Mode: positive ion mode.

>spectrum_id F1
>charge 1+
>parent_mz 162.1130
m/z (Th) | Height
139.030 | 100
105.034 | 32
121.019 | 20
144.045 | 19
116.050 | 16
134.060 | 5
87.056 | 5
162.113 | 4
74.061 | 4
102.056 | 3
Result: Ion formula C7H16NO3+; adduct and structure open. This scan alone may not settle the call. Eluted at 3.2 min.

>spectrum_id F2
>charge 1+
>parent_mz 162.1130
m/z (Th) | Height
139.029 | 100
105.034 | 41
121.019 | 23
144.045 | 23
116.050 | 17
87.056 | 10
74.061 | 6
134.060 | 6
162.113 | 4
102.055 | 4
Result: Ion formula C7H16NO3+; adduct and structure open. This scan alone may not settle the call. Eluted at 3.3 min.

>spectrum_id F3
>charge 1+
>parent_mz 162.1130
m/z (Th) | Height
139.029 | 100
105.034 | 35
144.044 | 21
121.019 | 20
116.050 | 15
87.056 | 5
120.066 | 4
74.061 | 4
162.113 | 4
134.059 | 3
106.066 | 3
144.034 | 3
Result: Ion formula C7H16NO3+; adduct and structure open. This scan alone may not settle the call. Eluted at 3.3 min.

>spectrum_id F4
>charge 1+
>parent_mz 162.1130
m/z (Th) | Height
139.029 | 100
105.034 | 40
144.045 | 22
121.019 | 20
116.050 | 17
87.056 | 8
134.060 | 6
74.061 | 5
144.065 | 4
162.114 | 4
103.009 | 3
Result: Ion formula C7H16NO3+; adduct and structure open. This scan alone may not settle the call. Eluted at 3.3 min.

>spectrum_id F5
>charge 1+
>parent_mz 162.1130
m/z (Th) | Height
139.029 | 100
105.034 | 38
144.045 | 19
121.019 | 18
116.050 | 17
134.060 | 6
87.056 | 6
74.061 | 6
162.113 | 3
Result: Tentative composition C7H16NO3+. Eluted at 3.2 min.

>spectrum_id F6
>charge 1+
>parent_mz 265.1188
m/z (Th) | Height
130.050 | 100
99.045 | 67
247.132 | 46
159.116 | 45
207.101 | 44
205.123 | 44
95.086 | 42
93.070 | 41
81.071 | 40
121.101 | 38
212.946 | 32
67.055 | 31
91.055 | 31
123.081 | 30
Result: Fragment formulas: 207.101 C12H15O3+, 159.116 C12H15+, 130.050 C5H8NO3+, 99.045 C5H7O2+. Tentative composition C13H17N2O4+. (p = 0.70). Eluted at 3.2 min.
Structure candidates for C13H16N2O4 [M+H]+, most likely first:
Phenylacetylglutamine, NC(=O)CCC(NC(=O)Cc1ccccc1)C(=O)O 23%
CCOC(=O)C1C(=O)C(=[N+]=[N-])C(=O)C2CCCCC21 5%
none of these 72%

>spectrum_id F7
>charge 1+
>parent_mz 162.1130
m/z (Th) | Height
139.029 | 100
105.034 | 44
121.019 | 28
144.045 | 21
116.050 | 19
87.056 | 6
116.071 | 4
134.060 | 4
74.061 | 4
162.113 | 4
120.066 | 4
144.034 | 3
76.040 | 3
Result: Ion formula C7H16NO3+; adduct and structure open. This scan alone may not settle the call. Eluted at 3.3 min.

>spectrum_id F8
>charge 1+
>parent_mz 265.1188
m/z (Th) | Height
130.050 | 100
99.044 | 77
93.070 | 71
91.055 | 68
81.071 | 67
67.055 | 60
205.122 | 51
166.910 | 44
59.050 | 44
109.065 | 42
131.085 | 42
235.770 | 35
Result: Assigned ions: 130.050 C5H8NO3+, 99.044 C5H7O2+. Tentative composition C13H17N2O4+. (p = 0.74). Eluted at 3.2 min.

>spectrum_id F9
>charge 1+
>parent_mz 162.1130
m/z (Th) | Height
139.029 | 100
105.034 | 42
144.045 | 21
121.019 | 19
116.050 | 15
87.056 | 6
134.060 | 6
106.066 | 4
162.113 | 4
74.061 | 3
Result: Tentative composition C7H16NO3+. Eluted at 3.2 min.

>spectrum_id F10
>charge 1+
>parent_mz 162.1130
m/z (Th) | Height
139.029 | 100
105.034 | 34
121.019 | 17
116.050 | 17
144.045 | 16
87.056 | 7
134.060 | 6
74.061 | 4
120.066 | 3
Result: Ion formula C7H16NO3+; adduct and structure open. This scan alone may not settle the call. Eluted at 3.3 min.

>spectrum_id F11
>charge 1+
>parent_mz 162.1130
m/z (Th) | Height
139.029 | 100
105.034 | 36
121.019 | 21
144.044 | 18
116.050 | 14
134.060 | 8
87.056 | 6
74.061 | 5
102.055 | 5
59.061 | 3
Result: Ion formula C7H16NO3+; adduct and structure open. This scan alone may not settle the call. Eluted at 3.2 min.

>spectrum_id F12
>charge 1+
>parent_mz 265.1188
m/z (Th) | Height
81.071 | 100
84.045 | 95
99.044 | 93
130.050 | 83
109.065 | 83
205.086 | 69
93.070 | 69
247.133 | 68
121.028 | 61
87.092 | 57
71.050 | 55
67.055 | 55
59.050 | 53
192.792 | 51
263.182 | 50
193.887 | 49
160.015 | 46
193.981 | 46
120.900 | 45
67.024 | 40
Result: Fragment formulas: 84.045 C4H6NO+, 81.071 C6H9+. Tentative composition C13H17N2O4+. (p = 0.65). Eluted at 3.3 min.
Structure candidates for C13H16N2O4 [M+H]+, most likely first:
CC(Cc1ccoc1)NC(=O)CN1C(=O)CCC1=O 6%
CC(Cc1ccco1)NC(=O)CN1C(=O)CCC1=O 3%
Phenylacetylglutamine, NC(=O)CCC(NC(=O)Cc1ccccc1)C(=O)O 3%
none of these 88%

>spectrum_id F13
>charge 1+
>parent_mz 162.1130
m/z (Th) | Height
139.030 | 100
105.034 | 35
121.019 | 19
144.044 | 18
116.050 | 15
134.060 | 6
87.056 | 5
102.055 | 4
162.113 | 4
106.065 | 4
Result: Ion formula C7H16NO3+; adduct and structure open. This scan alone may not settle the call. Eluted at 3.2 min.

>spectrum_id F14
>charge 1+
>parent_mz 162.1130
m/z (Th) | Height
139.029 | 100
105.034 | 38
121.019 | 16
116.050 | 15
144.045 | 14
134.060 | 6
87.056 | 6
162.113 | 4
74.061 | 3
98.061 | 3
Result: Ion formula C7H16NO3+; adduct and structure open. This scan alone may not settle the call. Eluted at 3.3 min.

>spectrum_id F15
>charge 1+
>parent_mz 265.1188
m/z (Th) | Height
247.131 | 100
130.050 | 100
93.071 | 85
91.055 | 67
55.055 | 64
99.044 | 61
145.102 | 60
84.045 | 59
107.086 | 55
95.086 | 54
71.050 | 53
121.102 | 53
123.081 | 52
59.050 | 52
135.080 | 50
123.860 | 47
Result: Ion formula C13H17N2O4+; adduct and structure open. This scan alone may not settle the call. (p = 0.97). Eluted at 3.2 min.

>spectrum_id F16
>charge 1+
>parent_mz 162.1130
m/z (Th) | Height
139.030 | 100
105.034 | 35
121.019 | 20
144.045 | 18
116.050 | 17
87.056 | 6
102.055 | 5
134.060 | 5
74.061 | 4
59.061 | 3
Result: Ion formula C7H16NO3+; adduct and structure open. This scan alone may not settle the call. Eluted at 3.2 min.

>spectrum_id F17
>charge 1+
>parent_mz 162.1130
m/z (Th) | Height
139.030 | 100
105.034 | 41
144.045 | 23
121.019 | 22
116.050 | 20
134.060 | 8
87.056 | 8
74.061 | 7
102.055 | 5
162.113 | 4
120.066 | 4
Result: Ion formula C7H16NO3+; adduct and structure open. This scan alone may not settle the call. Eluted at 3.3 min.

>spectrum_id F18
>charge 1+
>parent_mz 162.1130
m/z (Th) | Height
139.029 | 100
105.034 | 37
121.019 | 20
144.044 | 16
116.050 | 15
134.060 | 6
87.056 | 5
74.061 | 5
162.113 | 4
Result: Ion formula C7H16NO3+; adduct and structure open. This scan alone may not settle the call. Eluted at 3.2 min.

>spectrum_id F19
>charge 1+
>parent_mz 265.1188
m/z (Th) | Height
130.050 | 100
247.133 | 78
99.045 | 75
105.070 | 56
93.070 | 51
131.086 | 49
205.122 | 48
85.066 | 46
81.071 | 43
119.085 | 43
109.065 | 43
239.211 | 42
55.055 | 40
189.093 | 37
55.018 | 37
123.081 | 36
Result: Tentatively Phenylacetylglutamine, NC(=O)CCC(NC(=O)Cc1ccccc1)C(=O)O or a related isomer (C13H16N2O4, [M+H]+). This scan alone may not settle the call. (p = 0.60). Eluted at 3.2 min.
Structure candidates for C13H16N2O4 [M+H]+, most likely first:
Phenylacetylglutamine, NC(=O)CCC(NC(=O)Cc1ccccc1)C(=O)O 39%
none of these 61%

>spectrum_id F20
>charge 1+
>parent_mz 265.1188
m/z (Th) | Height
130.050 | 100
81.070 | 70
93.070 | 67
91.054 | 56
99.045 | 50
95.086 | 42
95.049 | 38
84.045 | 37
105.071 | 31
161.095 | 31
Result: Assigned ions: 130.050 C5H8NO3+, 99.045 C5H7O2+, 95.086 C7H11+, 93.070 C7H9+, 91.054 C7H7+, 81.070 C6H9+. Tentatively Phenylacetylglutamine, NC(=O)CCC(NC(=O)Cc1ccccc1)C(=O)O or a related isomer (C13H16N2O4, [M+H]+). (p = 0.57). Eluted at 3.2 min.
Structure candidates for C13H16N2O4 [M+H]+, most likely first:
Phenylacetylglutamine, NC(=O)CCC(NC(=O)Cc1ccccc1)C(=O)O 26%
none of these 74%

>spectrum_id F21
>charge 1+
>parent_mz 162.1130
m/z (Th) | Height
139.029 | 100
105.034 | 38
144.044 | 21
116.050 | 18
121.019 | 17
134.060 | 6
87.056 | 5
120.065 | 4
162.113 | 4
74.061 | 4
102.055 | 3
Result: Ion formula C7H16NO3+; adduct and structure open. This scan alone may not settle the call. Eluted at 3.3 min.

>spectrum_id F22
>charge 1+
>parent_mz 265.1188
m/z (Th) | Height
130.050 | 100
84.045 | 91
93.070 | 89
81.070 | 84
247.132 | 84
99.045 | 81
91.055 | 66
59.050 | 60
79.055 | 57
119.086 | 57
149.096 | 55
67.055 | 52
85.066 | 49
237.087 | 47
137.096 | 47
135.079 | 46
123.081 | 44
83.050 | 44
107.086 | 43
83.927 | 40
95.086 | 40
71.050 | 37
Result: Mass differences fit C2H4 to 237.087. Fragment formulas: 130.050 C5H8NO3+, 93.070 C7H9+, 84.045 C4H6NO+, 81.070 C6H9+. Tentative composition C13H17N2O4+. (p = 0.71). Eluted at 3.2 min.

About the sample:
Source given for the study: chemicals
Mass spectrometer: Q Exactive Plus
Study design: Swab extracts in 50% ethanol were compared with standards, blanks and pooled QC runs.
Extract: 50% ethanol
Method: positive mode, Q Exactive Plus
Material: skin swab extract
Treatment: carnitine spot, 10 uM
Study: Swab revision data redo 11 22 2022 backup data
Tags: mass spectrometry, Carnitine, Cyclobenzaprine, Hydroxybupropion, Phenylacetyl L-glutamine
Accession: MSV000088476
